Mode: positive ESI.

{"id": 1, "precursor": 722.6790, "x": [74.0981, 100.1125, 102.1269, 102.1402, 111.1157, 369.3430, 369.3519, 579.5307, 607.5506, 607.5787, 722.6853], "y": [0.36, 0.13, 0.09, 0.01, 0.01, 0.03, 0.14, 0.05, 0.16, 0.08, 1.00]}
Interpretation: By mass alone: 102.1269 C6H16N+, 100.1125 C6H14N+. No confident formula. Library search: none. Observed at 637 s.

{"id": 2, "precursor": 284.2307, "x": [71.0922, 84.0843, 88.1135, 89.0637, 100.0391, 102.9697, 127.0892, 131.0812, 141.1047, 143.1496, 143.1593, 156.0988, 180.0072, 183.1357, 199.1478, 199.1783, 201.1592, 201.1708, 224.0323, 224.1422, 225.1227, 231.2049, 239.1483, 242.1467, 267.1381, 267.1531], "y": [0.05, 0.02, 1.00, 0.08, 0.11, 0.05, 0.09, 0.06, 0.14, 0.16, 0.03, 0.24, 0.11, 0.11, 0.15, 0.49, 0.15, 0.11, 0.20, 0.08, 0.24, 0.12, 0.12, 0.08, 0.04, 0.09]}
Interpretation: No confident formula. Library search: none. Observed at 644 s.

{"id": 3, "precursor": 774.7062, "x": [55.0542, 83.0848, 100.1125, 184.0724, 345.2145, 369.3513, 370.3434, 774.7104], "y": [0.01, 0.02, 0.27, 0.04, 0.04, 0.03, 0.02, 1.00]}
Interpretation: By mass alone: 100.1125 C6H14N+, 83.0848 C6H11+. No confident formula. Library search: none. Observed at 644 s.

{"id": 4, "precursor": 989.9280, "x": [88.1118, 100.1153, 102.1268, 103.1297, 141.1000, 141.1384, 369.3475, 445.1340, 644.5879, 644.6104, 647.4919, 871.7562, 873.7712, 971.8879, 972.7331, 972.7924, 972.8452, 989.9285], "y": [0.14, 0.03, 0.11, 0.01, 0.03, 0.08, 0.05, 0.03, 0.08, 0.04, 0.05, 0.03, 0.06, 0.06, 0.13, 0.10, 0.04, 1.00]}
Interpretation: Tentative composition C63H122NO6+. What was isolated is the M+1 isotope of that ion. Observed at 651 s.

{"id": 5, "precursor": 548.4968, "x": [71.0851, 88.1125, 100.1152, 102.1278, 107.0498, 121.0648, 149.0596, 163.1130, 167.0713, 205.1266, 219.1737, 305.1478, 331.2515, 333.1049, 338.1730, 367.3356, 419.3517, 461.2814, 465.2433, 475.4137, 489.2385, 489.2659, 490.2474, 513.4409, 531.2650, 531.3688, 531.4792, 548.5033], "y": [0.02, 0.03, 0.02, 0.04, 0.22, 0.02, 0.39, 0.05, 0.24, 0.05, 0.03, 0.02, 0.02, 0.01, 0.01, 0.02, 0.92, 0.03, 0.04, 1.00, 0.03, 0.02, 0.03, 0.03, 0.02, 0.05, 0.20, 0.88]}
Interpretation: By mass alone: 167.0713 C9H11O3+, 107.0498 C7H7O+. No confident formula. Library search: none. Observed at 671 s.

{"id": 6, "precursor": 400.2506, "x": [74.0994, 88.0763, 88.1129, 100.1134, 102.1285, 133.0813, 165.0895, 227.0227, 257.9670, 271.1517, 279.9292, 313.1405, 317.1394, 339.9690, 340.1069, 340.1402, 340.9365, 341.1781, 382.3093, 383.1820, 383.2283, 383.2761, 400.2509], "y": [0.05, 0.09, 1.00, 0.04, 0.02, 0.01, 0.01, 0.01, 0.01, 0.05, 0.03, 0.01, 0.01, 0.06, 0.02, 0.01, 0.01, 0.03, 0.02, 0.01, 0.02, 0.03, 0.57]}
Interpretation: Tentative formulas, best first: C21H38NO4S+ (score 0.59, explains 46%). Top candidate: [M+H]+ of C21H37NO4S. If C21H38NO4S+: assigned ions: 271.1517 C18H23S+, 88.1129 C5H14N+, 88.0763 C4H10NO+. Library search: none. Observed at 696 s.

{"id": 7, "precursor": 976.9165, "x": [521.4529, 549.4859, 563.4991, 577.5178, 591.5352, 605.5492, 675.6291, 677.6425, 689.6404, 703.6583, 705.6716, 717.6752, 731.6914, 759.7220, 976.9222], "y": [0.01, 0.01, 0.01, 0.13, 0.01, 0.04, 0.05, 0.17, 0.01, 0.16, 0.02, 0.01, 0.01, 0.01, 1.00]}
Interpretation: Tentative composition C62H120NO6+. Observed at 699 s.

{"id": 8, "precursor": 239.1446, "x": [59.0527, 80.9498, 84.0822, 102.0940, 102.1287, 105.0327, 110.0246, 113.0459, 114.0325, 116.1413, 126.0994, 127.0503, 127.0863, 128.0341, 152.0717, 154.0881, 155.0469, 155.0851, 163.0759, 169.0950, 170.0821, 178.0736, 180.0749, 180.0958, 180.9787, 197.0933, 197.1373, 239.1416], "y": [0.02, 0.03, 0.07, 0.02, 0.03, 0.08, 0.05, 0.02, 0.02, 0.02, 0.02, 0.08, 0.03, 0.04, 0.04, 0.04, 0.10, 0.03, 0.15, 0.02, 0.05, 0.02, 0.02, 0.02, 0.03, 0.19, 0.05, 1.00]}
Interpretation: By mass alone: 155.0851 C12H11+, 102.1287 C6H16N+. No confident formula. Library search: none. Observed at 710 s.

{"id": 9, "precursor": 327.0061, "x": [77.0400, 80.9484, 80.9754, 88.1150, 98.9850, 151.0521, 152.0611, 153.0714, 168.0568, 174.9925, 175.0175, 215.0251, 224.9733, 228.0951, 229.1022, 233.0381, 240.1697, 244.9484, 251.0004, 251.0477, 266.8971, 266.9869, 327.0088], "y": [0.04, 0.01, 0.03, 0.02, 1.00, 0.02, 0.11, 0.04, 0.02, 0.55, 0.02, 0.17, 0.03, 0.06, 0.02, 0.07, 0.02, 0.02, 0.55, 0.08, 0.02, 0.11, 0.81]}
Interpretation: Ion C9H19Cl3O4P+, likely [M+H]+ of C9H18Cl3O4P; structure open. Observed at 760 s.

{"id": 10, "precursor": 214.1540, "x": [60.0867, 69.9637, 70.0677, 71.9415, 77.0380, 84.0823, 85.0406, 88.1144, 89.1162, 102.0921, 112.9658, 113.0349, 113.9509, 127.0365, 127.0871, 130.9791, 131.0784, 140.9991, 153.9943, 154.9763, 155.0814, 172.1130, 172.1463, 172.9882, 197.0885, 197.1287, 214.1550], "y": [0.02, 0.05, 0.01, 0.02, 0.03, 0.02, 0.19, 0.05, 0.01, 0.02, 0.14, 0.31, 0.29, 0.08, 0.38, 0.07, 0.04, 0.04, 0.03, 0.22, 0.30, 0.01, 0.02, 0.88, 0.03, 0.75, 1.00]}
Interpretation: Ion C10H20N3O2+, likely [M+H]+ of C10H19N3O2; structure open. (p = 0.83). Observed at 777 s.
Fragment ions: 85.0406 = C3H5N2O+ (C7H15NO lost); 113.0349 = C4H5N2O2+ (C6H15N lost); 127.0871 = C6H11N2O+ (C4H9NO lost); 155.0814 = C7H11N2O2+ (C3H9N lost); 197.1287 = C10H17N2O2+ (NH3 lost); 214.1550 = precursor

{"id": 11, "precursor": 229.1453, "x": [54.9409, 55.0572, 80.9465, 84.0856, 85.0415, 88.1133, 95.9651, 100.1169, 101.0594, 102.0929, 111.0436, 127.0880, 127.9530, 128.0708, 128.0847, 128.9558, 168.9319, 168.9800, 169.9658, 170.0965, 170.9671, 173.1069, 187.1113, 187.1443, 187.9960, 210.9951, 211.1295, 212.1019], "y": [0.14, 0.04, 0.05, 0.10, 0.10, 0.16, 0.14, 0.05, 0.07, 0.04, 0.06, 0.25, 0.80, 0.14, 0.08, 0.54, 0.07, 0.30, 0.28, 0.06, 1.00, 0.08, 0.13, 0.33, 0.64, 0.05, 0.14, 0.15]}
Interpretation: By mass alone: 173.1069 C11H13N2+, 170.0965 C12H12N+. No confident formula. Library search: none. Observed at 798 s.

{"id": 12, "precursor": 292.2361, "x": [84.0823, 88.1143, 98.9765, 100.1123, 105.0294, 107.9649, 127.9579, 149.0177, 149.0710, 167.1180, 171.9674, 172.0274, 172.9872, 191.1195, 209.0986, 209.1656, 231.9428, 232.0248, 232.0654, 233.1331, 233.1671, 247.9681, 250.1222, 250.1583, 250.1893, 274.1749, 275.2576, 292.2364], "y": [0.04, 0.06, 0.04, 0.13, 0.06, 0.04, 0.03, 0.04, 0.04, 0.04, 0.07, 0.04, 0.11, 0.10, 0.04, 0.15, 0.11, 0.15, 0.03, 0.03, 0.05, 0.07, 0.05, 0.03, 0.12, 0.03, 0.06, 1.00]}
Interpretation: Neutral losses: C3H6 to 250.1893. By mass alone: 100.1123 C6H14N+. No confident formula. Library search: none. Observed at 842 s.

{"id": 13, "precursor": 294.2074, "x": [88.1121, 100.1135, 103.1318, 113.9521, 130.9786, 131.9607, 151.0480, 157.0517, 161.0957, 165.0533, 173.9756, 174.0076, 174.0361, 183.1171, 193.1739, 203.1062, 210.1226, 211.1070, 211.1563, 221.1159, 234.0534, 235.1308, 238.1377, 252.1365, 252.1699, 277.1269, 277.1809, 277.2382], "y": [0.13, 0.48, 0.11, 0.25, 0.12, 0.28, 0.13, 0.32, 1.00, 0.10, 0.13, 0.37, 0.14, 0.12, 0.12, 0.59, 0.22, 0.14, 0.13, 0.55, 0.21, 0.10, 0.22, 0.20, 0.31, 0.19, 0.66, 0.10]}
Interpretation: Neutral losses: NH3 to 277.1809. By mass alone: 88.1121 C5H14N+. Tentative formulas, best first: C17H28NO3+ (score 0.34, explains 29%). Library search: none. Observed at 860 s.

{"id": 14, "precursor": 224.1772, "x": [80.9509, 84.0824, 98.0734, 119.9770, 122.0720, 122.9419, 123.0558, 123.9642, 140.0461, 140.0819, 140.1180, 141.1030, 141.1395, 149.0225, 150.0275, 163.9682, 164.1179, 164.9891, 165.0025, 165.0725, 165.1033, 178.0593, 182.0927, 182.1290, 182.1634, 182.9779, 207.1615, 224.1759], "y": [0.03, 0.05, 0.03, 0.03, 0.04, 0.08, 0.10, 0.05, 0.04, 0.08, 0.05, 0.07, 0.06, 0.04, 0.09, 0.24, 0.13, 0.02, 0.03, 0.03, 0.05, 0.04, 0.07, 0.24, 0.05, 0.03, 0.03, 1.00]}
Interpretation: Neutral losses: C3H9N to 165.1033. By mass alone: 164.1179 C9H14N3+, 141.1395 C8H17N2+, 141.1030 C7H13N2O+, 140.1180 C7H14N3+, 123.0558 C6H7N2O+. No confident formula. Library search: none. Observed at 876 s.

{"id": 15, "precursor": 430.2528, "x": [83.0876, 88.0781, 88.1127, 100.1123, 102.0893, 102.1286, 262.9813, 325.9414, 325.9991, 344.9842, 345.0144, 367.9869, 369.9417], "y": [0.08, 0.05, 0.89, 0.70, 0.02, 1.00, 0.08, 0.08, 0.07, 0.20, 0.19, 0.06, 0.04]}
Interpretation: By mass alone: 102.1286 C6H16N+, 100.1123 C6H14N+, 88.1127 C5H14N+. Tentative formulas, best first: C32H32N+ (score 0.44, explains 49%). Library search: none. Observed at 895 s.

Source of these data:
Sample origin: Homo sapiens
Sample: material: plasma; treatment: rest; clinical group: healthy control; method: reversed-phase LC-MS, positive mode, QTOF
Data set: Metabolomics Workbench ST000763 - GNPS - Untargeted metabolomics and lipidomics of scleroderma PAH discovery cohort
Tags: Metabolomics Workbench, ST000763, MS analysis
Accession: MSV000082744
